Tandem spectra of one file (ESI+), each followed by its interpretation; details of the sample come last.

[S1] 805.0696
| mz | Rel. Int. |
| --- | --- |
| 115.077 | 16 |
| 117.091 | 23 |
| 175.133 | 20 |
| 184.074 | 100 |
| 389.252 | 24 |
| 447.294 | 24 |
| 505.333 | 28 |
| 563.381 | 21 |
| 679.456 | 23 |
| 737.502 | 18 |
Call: No confident match or formula. It comes off at 10.3 min.

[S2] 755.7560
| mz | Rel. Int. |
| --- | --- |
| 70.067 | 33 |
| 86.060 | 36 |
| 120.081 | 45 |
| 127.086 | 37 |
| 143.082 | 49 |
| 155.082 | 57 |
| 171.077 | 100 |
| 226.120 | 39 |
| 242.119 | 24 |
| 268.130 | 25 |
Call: By mass alone: 171.077 C7H11N2O3+, 143.082 C6H11N2O2+, 120.081 C8H10N+, 86.060 C4H8NO+. It comes off at 4.1 min.

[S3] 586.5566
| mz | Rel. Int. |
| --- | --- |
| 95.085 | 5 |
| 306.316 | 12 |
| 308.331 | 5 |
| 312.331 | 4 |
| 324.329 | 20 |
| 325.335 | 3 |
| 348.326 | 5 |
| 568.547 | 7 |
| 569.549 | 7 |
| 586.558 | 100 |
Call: Probably Cer 39:3;O2, C39H73NO3, as [M+H-H2O]+. It comes off at 11.9 min.
Peak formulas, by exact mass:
  586.558: C39H72NO2+ (precursor)
  568.547: C39H70NO+ loss of H2O
  348.326: C23H42NO+
  324.329: C21H42NO+
  306.316: C21H40N+
  95.085: C7H11+

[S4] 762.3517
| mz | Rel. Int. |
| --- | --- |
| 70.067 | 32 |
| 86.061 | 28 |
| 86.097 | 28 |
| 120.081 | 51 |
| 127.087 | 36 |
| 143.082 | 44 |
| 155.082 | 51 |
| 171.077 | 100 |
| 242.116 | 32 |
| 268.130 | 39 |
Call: By mass alone: 171.077 C7H11N2O3+, 155.082 C7H11N2O2+, 143.082 C6H11N2O2+, 127.087 C6H11N2O+, 120.081 C8H10N+, 86.097 C5H12N+, 86.061 C4H8NO+. It comes off at 4.1 min.

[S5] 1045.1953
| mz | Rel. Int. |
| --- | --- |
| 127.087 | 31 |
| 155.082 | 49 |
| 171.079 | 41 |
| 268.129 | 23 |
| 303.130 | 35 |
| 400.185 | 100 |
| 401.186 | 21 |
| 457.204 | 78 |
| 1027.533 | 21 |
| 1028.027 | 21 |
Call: By mass alone: 155.082 C7H11N2O2+, 127.087 C6H11N2O+. It comes off at 4.1 min.

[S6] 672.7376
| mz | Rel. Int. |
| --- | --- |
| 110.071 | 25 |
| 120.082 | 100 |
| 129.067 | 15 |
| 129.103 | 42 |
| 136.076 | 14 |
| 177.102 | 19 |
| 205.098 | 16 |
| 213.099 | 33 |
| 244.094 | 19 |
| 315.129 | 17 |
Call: By mass alone: 136.076 C8H10NO+, 129.103 C6H13N2O+, 129.067 C5H9N2O2+, 120.082 C8H10N+, 110.071 C5H8N3+. It comes off at 5.1 min.

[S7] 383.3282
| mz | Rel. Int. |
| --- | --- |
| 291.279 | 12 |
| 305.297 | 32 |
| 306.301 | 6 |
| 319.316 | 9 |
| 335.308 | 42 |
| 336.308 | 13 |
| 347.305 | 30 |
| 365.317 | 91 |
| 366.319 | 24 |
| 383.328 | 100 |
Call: Tentative formulas, best first: C22H43N2O3+ (40% of fragment height). Top candidate: [M+H]+ of C22H42N2O3. Assuming C22H43N2O3+: fragments: 365.317 C22H41N2O2+, 335.308 C21H39N2O+, 305.297 C20H37N2+. Mass differences fit H2O to 365.317. It comes off at 6.6 min.

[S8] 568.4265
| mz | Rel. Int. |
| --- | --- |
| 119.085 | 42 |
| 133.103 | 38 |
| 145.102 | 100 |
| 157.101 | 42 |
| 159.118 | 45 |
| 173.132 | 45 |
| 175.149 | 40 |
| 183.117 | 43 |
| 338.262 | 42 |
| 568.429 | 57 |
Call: By mass alone: 159.118 C12H15+, 157.101 C12H13+, 145.102 C11H13+, 119.085 C9H11+. It comes off at 9.7 min.

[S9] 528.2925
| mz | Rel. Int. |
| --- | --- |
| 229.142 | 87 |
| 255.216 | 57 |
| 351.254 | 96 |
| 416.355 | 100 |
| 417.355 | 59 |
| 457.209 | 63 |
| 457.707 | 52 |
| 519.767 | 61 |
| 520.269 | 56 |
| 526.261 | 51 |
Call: No confident match or formula. It comes off at 4.5 min.

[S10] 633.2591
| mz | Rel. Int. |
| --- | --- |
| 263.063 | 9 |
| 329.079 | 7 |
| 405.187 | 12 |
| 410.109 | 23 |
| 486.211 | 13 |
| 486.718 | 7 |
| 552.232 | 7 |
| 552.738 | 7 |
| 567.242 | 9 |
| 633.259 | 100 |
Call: Unassigned. It comes off at 5.5 min.

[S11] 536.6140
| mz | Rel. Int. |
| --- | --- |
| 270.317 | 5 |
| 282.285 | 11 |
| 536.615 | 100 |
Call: Tentative composition C37H78N+. This scan alone may not settle the call. It comes off at 12.8 min.

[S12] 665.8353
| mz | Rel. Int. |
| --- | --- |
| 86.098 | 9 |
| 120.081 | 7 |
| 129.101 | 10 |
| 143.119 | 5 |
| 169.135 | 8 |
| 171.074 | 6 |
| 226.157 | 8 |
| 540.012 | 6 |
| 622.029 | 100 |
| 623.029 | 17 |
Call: By mass alone: 169.135 C9H17N2O+, 143.119 C7H15N2O+, 120.081 C8H10N+. It comes off at 4.5 min.

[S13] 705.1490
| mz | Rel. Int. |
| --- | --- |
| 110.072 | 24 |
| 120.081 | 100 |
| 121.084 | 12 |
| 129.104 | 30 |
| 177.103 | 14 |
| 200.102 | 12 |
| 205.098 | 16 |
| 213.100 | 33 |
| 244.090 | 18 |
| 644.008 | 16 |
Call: By mass alone: 129.104 C6H13N2O+, 120.081 C8H10N+. It comes off at 5.1 min.

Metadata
Source given for the study: food metagenome
Instrument: maXis
Preparation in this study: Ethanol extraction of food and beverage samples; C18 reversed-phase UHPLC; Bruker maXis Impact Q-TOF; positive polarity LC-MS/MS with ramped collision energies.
Extract: ethanol
Method: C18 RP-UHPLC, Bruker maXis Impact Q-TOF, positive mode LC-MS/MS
Material: food and beverage
Data set: Global Foodomics dataset 3500
Tags: food
